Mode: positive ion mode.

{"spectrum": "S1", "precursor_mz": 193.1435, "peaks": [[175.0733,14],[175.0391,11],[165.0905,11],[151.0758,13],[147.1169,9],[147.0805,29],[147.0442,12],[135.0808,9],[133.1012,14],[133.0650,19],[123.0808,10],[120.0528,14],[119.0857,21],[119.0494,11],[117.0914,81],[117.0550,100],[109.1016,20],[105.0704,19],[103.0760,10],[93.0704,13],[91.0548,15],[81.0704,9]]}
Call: Ion C9H21O4+, likely [M+H]+ of C9H20O4; structure open. Retention 204 s.

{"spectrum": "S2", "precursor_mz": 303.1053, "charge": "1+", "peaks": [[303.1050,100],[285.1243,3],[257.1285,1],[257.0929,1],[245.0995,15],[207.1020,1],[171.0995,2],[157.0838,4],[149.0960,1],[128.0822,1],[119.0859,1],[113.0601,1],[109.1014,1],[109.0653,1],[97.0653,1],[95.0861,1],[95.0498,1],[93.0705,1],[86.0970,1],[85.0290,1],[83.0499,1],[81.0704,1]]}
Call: Ion formula probably C11H20NaO8+. (p = 0.65). Retention 205 s.
Peak formulas, by exact mass: 81.0704 = C6H9+; 83.0499 = C5H7O+; 85.0290 = C4H5O2+; 93.0705 = C7H9+; 95.0498 = C6H7O+; 95.0861 = C7H11+; 97.0653 = C6H9O+; 109.0653 = C7H9O+; 109.1014 = C8H13+; 113.0601 = C6H9O2+; 119.0859 = C9H11+; 149.0960 = C10H13O+; 157.0838 = C6H14NaO3+; 171.0995 = C7H16NaO3+; 245.0995 = C9H18NaO6+ (C2H2O2 lost); 303.1050 = precursor

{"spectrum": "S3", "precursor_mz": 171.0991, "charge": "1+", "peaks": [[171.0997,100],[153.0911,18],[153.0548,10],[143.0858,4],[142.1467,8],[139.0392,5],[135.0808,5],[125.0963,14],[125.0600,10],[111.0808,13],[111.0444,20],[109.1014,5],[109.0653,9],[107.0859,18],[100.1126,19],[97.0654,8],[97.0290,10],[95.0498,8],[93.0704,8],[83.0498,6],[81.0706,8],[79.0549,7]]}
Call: Small ions: 125.0600 C7H9O2+, 111.0444 C6H7O2+, 97.0654 C6H9O+, 97.0290 C5H5O2+, 95.0498 C6H7O+. No formula scored well. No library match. Retention 205 s.

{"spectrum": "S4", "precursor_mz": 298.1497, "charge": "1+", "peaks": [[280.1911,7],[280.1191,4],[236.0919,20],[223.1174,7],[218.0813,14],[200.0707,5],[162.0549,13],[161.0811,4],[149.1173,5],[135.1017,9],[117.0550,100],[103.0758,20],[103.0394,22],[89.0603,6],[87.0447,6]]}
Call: Tentatively COC(=O)COCCOCCOCCOCC(=O)O (C11H20O8, [M+NH4]+). Likely class: Carboxylic acids and derivatives. (p = 0.53). Retention 206 s.
Ranked candidates for C11H20O8 [M+NH4]+: COC(=O)COCCOCCOCCOCC(=O)O, p=53%; not listed, p=47%
Peak formulas, by exact mass: 87.0447 = C4H7O2+; 89.0603 = C4H9O2+; 103.0394 = C4H7O3+; 103.0758 = C5H11O2+; 117.0550 = C5H9O3+; 135.1017 = C6H15O3+; 149.1173 = C7H17O3+; 161.0811 = C7H13O4+; 162.0549 = C9H8NO2+; 223.1174 = C9H19O6+ (C2H5NO2 lost)

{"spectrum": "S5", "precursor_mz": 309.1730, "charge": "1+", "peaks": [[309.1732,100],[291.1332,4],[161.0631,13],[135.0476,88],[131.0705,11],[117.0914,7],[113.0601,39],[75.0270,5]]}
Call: Ion formula probably C14H29O5S+. (p = 0.59). Retention 206 s.
Peak formulas, by exact mass: 75.0270 = C3H7S+; 113.0601 = C6H9O2+; 117.0914 = C6H13O2+; 131.0705 = C6H11O3+; 135.0476 = C5H11O2S+; 161.0631 = C7H13O2S+; 309.1732 = precursor

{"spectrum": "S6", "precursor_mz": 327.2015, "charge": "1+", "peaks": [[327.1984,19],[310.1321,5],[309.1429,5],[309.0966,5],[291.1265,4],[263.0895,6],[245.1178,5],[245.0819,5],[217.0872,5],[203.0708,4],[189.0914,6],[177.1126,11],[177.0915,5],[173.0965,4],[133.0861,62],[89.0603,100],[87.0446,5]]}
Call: [M+H]+ of C14H30O8; a weak lead is heptaethylene glycol, OCCOCCOCCOCCOCCOCCOCCO or something close to it. (p = 0.68). Retention 207 s.
Ranked candidates for C14H30O8 [M+H]+: heptaethylene glycol, OCCOCCOCCOCCOCCOCCOCCO, p=14%; not listed, p=86%
Peak formulas, by exact mass: 87.0446 = C4H7O2+; 89.0603 = C4H9O2+; 133.0861 = C6H13O3+; 173.0965 = C12H13O+; 177.0915 = C11H13O2+; 177.1126 = C8H17O4+; 327.1984 = precursor

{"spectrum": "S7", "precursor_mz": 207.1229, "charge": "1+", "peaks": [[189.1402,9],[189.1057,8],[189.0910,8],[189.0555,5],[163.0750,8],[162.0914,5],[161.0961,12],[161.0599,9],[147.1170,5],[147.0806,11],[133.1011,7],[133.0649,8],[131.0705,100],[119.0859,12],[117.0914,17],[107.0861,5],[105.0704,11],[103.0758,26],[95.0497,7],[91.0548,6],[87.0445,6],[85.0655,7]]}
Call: Ion formula probably C9H19O5+. (p = 0.79). Retention 207 s.
Ranked candidates for C9H18O5 [M+H]+: 2-(2-hydroxypropoxy)propyl 2-hydroxypropanoate, CC(O)COC(C)COC(=O)C(C)O, p=13%; CC(O)COCC(C)OC(=O)C(C)O (in silico), p=5%; not listed, p=82%
Peak formulas, by exact mass: 85.0655 = C5H9O+; 87.0445 = C4H7O2+; 91.0548 = C7H7+; 95.0497 = C6H7O+; 103.0758 = C5H11O2+; 105.0704 = C8H9+; 107.0861 = C8H11+; 117.0914 = C6H13O2+ (C3H6O3 lost); 131.0705 = C6H11O3+ (C3H8O2 lost)

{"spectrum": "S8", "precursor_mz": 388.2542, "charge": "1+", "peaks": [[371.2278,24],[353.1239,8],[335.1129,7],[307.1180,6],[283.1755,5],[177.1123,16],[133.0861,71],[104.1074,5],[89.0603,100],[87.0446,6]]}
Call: [M+NH4]+ of C16H34O9; probably Octaethylene glycol, OCCOCCOCCOCCOCCOCCOCCOCCO or a near isomer. Likely class: Organooxygen compounds. (p = 0.85). Retention 210 s.
Ranked candidates for C16H34O9 [M+NH4]+: Octaethylene glycol, OCCOCCOCCOCCOCCOCCOCCOCCO, p=48%; not listed, p=52%
Peak formulas, by exact mass: 87.0446 = C4H7O2+; 89.0603 = C4H9O2+; 133.0861 = C6H13O3+; 177.1123 = C8H17O4+; 283.1755 = C12H27O7+; 371.2278 = C16H35O9+ (NH3 lost)

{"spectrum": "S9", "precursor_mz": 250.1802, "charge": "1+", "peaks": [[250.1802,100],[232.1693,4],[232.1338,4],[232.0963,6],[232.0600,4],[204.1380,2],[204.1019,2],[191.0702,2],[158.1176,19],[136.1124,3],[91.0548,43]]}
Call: Ion C15H24NO2+, likely [M]+ of C15H24NO2; structure open. (p = 0.84). Retention 213 s.
Ranked candidates: C[N+](C)(CCCCCC(=O)O)Cc1ccccc1 as [M]+ (in silico), p=21%; 8-(benzylamino)octanoic acid, O=C(O)CCCCCCCNCc1ccccc1 as [M+H]+, p=3%; not listed, p=76%
Peak formulas, by exact mass: 91.0548 = C7H7+; 136.1124 = C9H14N+; 158.1176 = C8H16NO2+ (C7H8 lost); 204.1380 = C13H18NO+ (C2H6O lost); 232.1693 = C15H22NO+ (H2O lost); 250.1802 = precursor

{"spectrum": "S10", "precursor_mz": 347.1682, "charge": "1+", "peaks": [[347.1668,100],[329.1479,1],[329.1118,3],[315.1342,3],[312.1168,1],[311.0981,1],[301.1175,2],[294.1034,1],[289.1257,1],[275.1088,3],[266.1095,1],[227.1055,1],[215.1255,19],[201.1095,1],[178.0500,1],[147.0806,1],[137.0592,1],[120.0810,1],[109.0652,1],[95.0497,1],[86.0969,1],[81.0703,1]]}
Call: Mass differences fit C5H8O4 to 215.1255. Small ions: 109.0652 C7H9O+, 81.0703 C6H9+. No formula scored well. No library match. Retention 213 s.

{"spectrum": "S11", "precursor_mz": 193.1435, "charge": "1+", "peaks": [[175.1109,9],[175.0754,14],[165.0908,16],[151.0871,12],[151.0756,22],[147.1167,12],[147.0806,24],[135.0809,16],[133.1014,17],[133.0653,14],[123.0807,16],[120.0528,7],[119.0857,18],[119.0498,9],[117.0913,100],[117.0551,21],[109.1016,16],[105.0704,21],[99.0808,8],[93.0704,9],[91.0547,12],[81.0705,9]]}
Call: Ion C9H21O4+, likely [M+H]+ of C9H20O4; structure open. Retention 216 s.

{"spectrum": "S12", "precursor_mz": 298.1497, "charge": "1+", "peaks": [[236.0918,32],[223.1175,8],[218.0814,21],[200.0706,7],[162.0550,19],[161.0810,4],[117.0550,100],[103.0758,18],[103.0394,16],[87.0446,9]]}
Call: Tentatively COC(=O)COCCOCCOCCOCC(=O)O (C11H20O8, [M+NH4]+). Likely class: Carboxylic acids and derivatives. (p = 0.53). Retention 217 s.
Ranked candidates for C11H20O8 [M+NH4]+: COC(=O)COCCOCCOCCOCC(=O)O, p=53%; not listed, p=47%
Peak formulas, by exact mass: 87.0446 = C4H7O2+; 103.0394 = C4H7O3+; 103.0758 = C5H11O2+; 117.0550 = C5H9O3+; 161.0810 = C7H13O4+; 162.0550 = C9H8NO2+; 223.1175 = C9H19O6+ (C2H5NO2 lost)

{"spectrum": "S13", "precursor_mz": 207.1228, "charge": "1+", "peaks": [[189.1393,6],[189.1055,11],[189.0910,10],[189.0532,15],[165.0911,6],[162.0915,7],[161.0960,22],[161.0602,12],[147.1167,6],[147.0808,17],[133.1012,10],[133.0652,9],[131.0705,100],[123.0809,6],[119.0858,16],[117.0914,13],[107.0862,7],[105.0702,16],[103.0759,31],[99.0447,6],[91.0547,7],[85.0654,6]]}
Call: Ion formula probably C9H19O5+. (p = 0.79). Retention 220 s.
Ranked candidates for C9H18O5 [M+H]+: 2-(2-hydroxypropoxy)propyl 2-hydroxypropanoate, CC(O)COC(C)COC(=O)C(C)O, p=13%; CC(O)COCC(C)OC(=O)C(C)O (in silico), p=5%; not listed, p=82%
Peak formulas, by exact mass: 85.0654 = C5H9O+; 91.0547 = C7H7+; 99.0447 = C5H7O2+; 103.0759 = C5H11O2+; 105.0702 = C8H9+; 107.0862 = C8H11+; 117.0914 = C6H13O2+ (C3H6O3 lost); 123.0809 = C8H11O+ (CH8O4 lost); 131.0705 = C6H11O3+ (C3H8O2 lost)

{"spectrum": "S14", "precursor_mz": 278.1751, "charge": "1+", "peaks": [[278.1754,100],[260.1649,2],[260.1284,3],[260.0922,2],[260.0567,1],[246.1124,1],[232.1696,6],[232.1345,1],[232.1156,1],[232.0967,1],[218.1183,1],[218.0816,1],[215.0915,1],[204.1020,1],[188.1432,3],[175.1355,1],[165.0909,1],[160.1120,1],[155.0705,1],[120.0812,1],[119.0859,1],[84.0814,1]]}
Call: Ion C16H24NO3+, likely [M+H]+ of C16H23NO3; structure open. This scan alone may not settle the call. (p = 0.72). Retention 221 s.
Ranked candidates for C16H23NO3 [M+H]+: Grandisine A, CC1CC(=O)C2=C(O1)C1C(CCN3CCCC13)OC2C, p=16%; CC1CC2=C(C(=O)C3C(CCN4CCCC34)O2)C(C)O1, p=7%; not listed, p=77%
Peak formulas, by exact mass: 84.0814 = C5H10N+; 119.0859 = C9H11+; 120.0812 = C8H10N+; 155.0705 = C8H11O3+; 160.1120 = C11H14N+; 165.0909 = C10H13O2+; 175.1355 = C12H17N+•; 188.1432 = C13H18N+ (C3H6O3 lost); 204.1020 = C12H14NO2+ (C4H10O lost); 218.1183 = C13H16NO2+ (C3H8O lost); 232.1345 = C14H18NO2+ (C2H6O lost); 232.1696 = C15H22NO+ (CH2O2 lost); 260.1649 = C16H22NO2+ (H2O lost); 278.1754 = precursor

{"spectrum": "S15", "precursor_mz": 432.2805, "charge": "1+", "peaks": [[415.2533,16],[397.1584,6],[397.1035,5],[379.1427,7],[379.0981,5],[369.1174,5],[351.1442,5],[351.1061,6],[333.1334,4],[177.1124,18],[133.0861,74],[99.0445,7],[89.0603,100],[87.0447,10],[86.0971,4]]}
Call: [M+NH4]+ of C18H38O10; probably Nonaethylene glycol, OCCOCCOCCOCCOCCOCCOCCOCCOCCO or a near isomer. Likely class: Organooxygen compounds. (p = 0.84). Retention 224 s.
Ranked candidates for C18H38O10 [M+NH4]+: Nonaethylene glycol, OCCOCCOCCOCCOCCOCCOCCOCCOCCO, p=38%; not listed, p=62%
Peak formulas, by exact mass: 87.0447 = C4H7O2+; 89.0603 = C4H9O2+; 99.0445 = C5H7O2+; 133.0861 = C6H13O3+; 177.1124 = C8H17O4+; 415.2533 = C18H39O10+ (NH3 lost)

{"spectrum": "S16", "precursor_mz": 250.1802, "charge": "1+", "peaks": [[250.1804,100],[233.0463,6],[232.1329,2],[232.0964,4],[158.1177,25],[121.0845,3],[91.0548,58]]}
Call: Ion C15H24NO2+, likely [M]+ of C15H24NO2; structure open. (p = 0.89). Retention 225 s.
Ranked candidates: C[N+](C)(CCCCCC(=O)O)Cc1ccccc1 as [M]+ (in silico), p=21%; 8-(benzylamino)octanoic acid, O=C(O)CCCCCCCNCc1ccccc1 as [M+H]+, p=3%; not listed, p=76%
Peak formulas, by exact mass: 91.0548 = C7H7+; 158.1177 = C8H16NO2+ (C7H8 lost); 250.1804 = precursor

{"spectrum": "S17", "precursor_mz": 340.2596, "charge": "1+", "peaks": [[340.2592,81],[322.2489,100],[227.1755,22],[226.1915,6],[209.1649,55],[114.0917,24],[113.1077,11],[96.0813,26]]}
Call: Likely O=C1CCCCCNC(=O)CCCCCNC(=O)CCCCCN1 (C18H33N3O3, [M+H]+). Likely class: Lactams. (p = 0.75). Retention 226 s.
Ranked candidates for C18H33N3O3 [M+H]+: O=C1CCCCCNC(=O)CCCCCNC(=O)CCCCCN1, p=75%; not listed, p=25%
Peak formulas, by exact mass: 96.0813 = C6H10N+; 113.1077 = C6H13N2+; 114.0917 = C6H12NO+; 209.1649 = C12H21N2O+; 226.1915 = C12H24N3O+; 227.1755 = C12H23N2O2+; 322.2489 = C18H32N3O2+ (H2O lost); 340.2592 = precursor

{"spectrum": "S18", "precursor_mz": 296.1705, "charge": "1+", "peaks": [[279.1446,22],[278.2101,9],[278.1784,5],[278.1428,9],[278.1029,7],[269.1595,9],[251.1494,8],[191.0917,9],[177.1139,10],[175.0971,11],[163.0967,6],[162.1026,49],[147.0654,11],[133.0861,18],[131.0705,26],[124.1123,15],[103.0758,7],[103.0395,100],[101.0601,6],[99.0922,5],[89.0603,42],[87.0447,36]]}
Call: Mass differences fit NH3 to 279.1446. Small ions: 163.0967 C7H15O4+, 162.1026 C9H12N3+, 147.0654 C6H11O4+, 133.0861 C6H13O3+, 131.0705 C6H11O3+, 103.0758 C5H11O2+, 103.0395 C4H7O3+, 101.0601 C5H9O2+, 99.0922 C5H11N2+, 89.0603 C4H9O2+, 87.0447 C4H7O2+. No formula scored well. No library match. Retention 227 s.

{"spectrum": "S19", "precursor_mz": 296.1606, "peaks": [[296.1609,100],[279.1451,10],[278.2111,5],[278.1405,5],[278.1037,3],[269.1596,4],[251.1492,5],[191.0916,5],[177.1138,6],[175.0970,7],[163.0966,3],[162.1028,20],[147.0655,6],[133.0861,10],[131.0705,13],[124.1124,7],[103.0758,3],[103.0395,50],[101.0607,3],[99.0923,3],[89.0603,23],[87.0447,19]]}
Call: Small ions: 162.1028 C9H12N3+, 147.0655 C6H11O4+, 133.0861 C6H13O3+, 131.0705 C6H11O3+, 124.1124 C8H14N+, 103.0758 C5H11O2+, 103.0395 C4H7O3+, 99.0923 C5H11N2+, 89.0603 C4H9O2+, 87.0447 C4H7O2+. Ranked ion formulas (unconfirmed): C14H22N3O4+ (score 0.44, explains 66%). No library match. Retention 228 s.

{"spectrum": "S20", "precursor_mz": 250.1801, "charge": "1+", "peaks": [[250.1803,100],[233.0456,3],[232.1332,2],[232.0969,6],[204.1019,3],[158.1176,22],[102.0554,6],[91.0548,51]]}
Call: Ion C15H24NO2+, likely [M]+ of C15H24NO2; structure open. (p = 0.87). Retention 231 s.
Ranked candidates: C[N+](C)(CCCCCC(=O)O)Cc1ccccc1 as [M]+ (in silico), p=21%; 8-(benzylamino)octanoic acid, O=C(O)CCCCCCCNCc1ccccc1 as [M+H]+, p=3%; not listed, p=76%
Peak formulas, by exact mass: 91.0548 = C7H7+; 102.0554 = C4H8NO2+; 158.1176 = C8H16NO2+ (C7H8 lost); 250.1803 = precursor

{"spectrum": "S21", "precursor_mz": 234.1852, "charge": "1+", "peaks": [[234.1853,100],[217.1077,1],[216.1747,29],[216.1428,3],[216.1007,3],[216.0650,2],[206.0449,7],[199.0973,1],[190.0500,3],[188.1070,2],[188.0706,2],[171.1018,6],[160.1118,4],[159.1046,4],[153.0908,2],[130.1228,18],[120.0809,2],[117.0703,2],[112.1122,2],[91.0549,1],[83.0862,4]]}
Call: Ion C15H24NO+, likely [M+H]+ of C15H23NO; structure open. (p = 0.85). Retention 236 s.
Peak formulas, by exact mass: 83.0862 = C6H11+; 91.0549 = C7H7+; 112.1122 = C7H14N+; 117.0703 = C9H9+; 120.0809 = C8H10N+; 130.1228 = C7H16NO+; 159.1046 = C11H13N+•; 160.1118 = C11H14N+ (C4H10O lost); 216.1747 = C15H22N+ (H2O lost); 234.1853 = precursor

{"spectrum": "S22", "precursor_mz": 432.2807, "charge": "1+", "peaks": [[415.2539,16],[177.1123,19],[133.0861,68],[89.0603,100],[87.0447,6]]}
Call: Likely Nonaethylene glycol, OCCOCCOCCOCCOCCOCCOCCOCCOCCO (C18H38O10, [M+NH4]+). Likely class: Organooxygen compounds. (p = 0.88). Retention 237 s.
Ranked candidates for C18H38O10 [M+NH4]+: Nonaethylene glycol, OCCOCCOCCOCCOCCOCCOCCOCCOCCO, p=88%; not listed, p=12%
Peak formulas, by exact mass: 87.0447 = C4H7O2+; 89.0603 = C4H9O2+; 133.0861 = C6H13O3+; 177.1123 = C8H17O4+; 415.2539 = C18H39O10+ (NH3 lost)

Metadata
Source given for the study: environmental samples
MS platform: Q Exactive
Preparation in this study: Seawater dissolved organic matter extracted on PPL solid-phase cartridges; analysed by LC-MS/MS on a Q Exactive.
Sample: material: seawater dissolved organic matter (PPL extract); extract: PPL solid phase extraction; setting: coastal survey (SMART)
Project: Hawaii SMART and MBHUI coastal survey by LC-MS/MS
